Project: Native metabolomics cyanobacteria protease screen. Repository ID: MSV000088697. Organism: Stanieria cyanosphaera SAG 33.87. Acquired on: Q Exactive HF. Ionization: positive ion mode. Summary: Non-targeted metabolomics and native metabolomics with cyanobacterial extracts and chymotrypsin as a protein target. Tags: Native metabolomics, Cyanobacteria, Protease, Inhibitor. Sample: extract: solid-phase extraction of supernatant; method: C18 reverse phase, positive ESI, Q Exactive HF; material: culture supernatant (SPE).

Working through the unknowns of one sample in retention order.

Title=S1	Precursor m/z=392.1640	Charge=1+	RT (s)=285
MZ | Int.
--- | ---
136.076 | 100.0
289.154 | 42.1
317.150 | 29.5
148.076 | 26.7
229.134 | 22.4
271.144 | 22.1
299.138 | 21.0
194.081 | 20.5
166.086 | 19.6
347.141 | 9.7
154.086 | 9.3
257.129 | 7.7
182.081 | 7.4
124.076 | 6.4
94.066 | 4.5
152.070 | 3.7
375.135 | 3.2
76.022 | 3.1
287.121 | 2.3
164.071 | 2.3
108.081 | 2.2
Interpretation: Ranked ion formulas (unconfirmed): C19H26N3O4S+ (79% of fragment height). If right, neutral C19H25N3O4S, [M+H]+. Under C19H26N3O4S+: main product ions: 317.150 C17H21N2O4+, 289.154 C16H21N2O3+, 271.144 C16H19N2O2+, 257.129 C15H17N2O2+, 229.134 C14H17N2O+, 194.081 C10H12NO3+, 182.081 C9H12NO3+, 166.086 C9H12NO2+, 154.086 C8H12NO2+, 148.076 C9H10NO+, 136.076 C8H10NO+, 124.076 C7H10NO+, 94.066 C6H8N+. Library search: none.

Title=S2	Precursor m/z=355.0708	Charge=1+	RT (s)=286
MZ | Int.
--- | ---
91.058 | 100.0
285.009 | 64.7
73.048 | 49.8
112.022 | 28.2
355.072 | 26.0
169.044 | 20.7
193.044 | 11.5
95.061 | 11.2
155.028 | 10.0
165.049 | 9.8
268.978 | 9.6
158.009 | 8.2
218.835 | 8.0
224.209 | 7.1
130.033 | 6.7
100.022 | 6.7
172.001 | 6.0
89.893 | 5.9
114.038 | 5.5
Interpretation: Likely siloxane background ion.

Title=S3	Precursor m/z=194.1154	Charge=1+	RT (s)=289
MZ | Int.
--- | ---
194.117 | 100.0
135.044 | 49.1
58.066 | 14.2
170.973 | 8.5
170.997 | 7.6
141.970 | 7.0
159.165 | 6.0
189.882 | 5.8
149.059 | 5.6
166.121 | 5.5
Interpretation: Neutral losses: CO to 166.121. Small ions: 58.066 C3H8N+. Formula: undetermined. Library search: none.

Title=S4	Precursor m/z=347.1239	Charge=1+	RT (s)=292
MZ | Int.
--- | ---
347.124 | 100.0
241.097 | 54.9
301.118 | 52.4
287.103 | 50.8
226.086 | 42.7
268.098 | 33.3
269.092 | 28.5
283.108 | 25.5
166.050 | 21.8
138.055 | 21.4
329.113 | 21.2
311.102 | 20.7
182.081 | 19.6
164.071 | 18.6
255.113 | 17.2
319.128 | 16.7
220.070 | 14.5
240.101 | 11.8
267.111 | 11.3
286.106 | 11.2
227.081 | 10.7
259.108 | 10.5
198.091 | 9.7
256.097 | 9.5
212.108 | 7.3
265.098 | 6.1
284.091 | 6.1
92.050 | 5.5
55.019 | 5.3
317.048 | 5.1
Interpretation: Ion C17H19N2O6+, likely [M+H]+ of C17H18N2O6; structure open.
Peaks: 347.124 precursor; 301.118 C16H17N2O4+ loss of CH2O2; 287.103 C15H15N2O4+ loss of C2H4O2; 283.108 C16H15N2O3+ loss of CH2O2 + H2O; 269.092 C15H13N2O3+ loss of C2H6O3; 268.098 C16H14NO3+ loss of CH5NO3; 267.111 C13H17NO5+•; 265.098 C16H13N2O2+ loss of CH6O4; 259.108 C14H15N2O3+ loss of C3H4O3; 256.097 C15H14NO3+ loss of C2H5NO3; 255.113 C15H15N2O2+ loss of C2H4O4; 240.101 C12H16O5+•; 226.086 C14H12NO2+ loss of C3H7NO4; 212.108 C14H14NO+ loss of C3H5NO5; 182.081 C9H12NO3+ loss of C8H7NO3; 166.050 C8H8NO3+ loss of C9H11NO3; 164.071 C9H10NO2+ loss of C8H9NO4; 138.055 C7H8NO2+; 92.050 C6H6N+; 55.019 C3H3O+

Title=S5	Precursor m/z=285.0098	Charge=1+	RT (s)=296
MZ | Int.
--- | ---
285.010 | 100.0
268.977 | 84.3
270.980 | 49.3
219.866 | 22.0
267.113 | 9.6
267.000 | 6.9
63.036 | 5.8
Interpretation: Likely inorganic or metal-containing ion.

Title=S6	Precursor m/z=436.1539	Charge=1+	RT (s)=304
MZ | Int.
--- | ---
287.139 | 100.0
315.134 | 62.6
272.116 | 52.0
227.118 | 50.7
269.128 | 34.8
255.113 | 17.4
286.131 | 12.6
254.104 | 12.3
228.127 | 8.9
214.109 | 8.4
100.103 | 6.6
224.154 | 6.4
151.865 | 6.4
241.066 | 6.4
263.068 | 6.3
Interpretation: Tentative composition C20H26N3O6S+.

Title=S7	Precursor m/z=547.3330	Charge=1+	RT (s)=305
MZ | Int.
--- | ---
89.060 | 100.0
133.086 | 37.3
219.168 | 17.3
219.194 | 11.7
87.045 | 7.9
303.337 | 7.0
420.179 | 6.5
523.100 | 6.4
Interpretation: [M+H]+ of C24H50O13, probably dodecaethylene glycol, OCCOCCOCCOCCOCCOCCOCCOCCOCCOCCOCCOCCO. Likely class: Organooxygen compounds.
Peaks: 133.086 C6H13O3+ (*CCOCCOCCO); 89.060 C4H9O2+ (*CCOCCO); 87.045 C4H7O2+
Chance of each structure for C24H50O13 [M+H]+: dodecaethylene glycol, OCCOCCOCCOCCOCCOCCOCCOCCOCCOCCOCCOCCO (0.81); not listed (0.19)

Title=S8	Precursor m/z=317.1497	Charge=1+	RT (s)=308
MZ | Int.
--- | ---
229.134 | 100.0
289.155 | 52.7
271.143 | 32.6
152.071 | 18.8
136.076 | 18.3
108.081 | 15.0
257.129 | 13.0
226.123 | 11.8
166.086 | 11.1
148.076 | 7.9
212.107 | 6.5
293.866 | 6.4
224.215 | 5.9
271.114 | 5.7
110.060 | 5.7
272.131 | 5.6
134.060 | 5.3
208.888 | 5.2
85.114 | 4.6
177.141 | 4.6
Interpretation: Ion C17H21N2O4+, likely [M+H]+ of C17H20N2O4; structure open.
Peaks: 289.155 C16H21N2O3+ loss of CO; 257.129 C15H17N2O2+ loss of C2H4O2; 229.134 C14H17N2O+ loss of C3H4O3; 226.123 C15H16NO+ loss of C2H5NO3; 212.107 C14H14NO+ loss of C3H7NO3; 166.086 C9H12NO2+ loss of C8H9NO2; 152.071 C8H10NO2+ loss of C9H11NO2; 148.076 C9H10NO+ loss of C8H11NO3; 136.076 C8H10NO+ loss of C9H11NO3; 134.060 C8H8NO+ loss of C9H13NO3; 110.060 C6H8NO+; 108.081 C7H10N+

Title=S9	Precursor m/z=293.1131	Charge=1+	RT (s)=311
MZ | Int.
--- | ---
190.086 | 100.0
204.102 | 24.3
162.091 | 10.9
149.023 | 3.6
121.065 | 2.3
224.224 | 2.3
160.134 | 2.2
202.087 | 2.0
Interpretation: Ion C14H17N2O5+, likely [M+H]+ of C14H16N2O5; structure open.
Peaks: 204.102 C12H14NO2+ loss of C2H3NO3; 190.086 C11H12NO2+ loss of C3H5NO3; 162.091 C10H12NO+ loss of C4H5NO4

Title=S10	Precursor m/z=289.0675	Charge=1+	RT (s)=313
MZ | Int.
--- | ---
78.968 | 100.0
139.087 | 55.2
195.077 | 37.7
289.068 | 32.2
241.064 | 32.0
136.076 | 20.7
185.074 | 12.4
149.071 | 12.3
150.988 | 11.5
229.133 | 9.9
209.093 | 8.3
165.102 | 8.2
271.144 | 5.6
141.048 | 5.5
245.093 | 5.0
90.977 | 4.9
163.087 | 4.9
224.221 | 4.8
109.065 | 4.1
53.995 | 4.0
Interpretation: Neutral losses: CH4S to 241.064. Ranked ion formulas (unconfirmed): C11H17N2O3S2+ (65% of fragment height). If right, neutral C11H16N2O3S2, [M+H]+. Under C11H17N2O3S2+: fragment formulas: 241.064 C10H13N2O3S+, 209.093 C10H13N2O3+, 195.077 C9H11N2O3+, 185.074 C8H13N2OS+, 165.102 C9H13N2O+, 163.087 C9H11N2O+, 150.988 C4H7O2S2+, 149.071 C8H9N2O+, 141.048 C6H9N2S+, 139.087 C7H11N2O+, 136.076 C8H10NO+, 109.065 C7H9O+, 78.968 CH3S2+. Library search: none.

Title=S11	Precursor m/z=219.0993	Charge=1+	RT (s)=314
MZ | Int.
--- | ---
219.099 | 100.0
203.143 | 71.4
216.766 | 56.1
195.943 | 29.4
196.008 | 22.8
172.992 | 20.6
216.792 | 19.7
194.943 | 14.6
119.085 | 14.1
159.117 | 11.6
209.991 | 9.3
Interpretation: Ion formula C11H16NaO3+; adduct and structure open. This ion alone may not settle the call.

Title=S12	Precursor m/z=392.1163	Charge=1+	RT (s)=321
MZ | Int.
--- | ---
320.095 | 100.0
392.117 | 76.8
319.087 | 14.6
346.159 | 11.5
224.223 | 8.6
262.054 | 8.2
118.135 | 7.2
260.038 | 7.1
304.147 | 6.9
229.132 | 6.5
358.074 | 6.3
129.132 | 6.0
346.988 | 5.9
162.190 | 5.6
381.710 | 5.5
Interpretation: Ranked ion formulas (unconfirmed): C19H22NO6S+ (45% of fragment height). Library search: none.

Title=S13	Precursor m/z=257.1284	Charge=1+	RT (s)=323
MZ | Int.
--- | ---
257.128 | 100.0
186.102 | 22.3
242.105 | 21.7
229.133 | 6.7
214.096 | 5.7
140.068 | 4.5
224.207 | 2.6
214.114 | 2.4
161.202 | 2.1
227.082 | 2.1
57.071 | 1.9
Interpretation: Tentative composition C15H17N2O2+.

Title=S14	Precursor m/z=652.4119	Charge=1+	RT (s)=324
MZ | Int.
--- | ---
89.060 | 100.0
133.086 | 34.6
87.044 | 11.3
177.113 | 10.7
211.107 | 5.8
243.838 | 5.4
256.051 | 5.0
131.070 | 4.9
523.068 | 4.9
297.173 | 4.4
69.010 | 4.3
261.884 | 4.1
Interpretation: [M+NH4]+ of C28H58O15, probably HO-PEG14-OH, OCCOCCOCCOCCOCCOCCOCCOCCOCCOCCOCCOCCOCCOCCO. Likely class: Organooxygen compounds.
Peaks: 177.113 C8H17O4+ (*CCOCCOCCOCCO); 133.086 C6H13O3+ (*CCOCCOCCO); 131.070 C6H11O3+; 89.060 C4H9O2+ (*CCOCCO); 87.044 C4H7O2+
Chance of each structure for C28H58O15 [M+NH4]+: HO-PEG14-OH, OCCOCCOCCOCCOCCOCCOCCOCCOCCOCCOCCOCCOCCOCCO (0.84); not listed (0.16)

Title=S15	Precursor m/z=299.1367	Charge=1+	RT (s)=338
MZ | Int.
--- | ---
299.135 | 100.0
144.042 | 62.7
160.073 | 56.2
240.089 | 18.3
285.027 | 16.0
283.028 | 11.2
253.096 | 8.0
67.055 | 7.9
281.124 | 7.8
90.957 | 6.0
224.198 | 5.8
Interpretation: Neutral losses: C2H6O to 253.096. Small ions: 67.055 C5H7+. Ranked ion formulas (unconfirmed): C10H24N2O6P+ (52% of fragment height). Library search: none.

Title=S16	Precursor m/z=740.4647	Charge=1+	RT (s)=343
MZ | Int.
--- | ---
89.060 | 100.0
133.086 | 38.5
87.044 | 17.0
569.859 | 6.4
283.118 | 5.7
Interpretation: [M+NH4]+ of C32H66O17, probably HO-PEG16-OH, OCCOCCOCCOCCOCCOCCOCCOCCOCCOCCOCCOCCOCCOCCOCCOCCO.
Peaks: 283.118 C14H19O6+; 133.086 C6H13O3+ (*CCOCCOCCO); 89.060 C4H9O2+ (*CCOCCO); 87.044 C4H7O2+
Chance of each structure for C32H66O17 [M+NH4]+: HO-PEG16-OH, OCCOCCOCCOCCOCCOCCOCCOCCOCCOCCOCCOCCOCCOCCOCCOCCO (0.83); not listed (0.17)
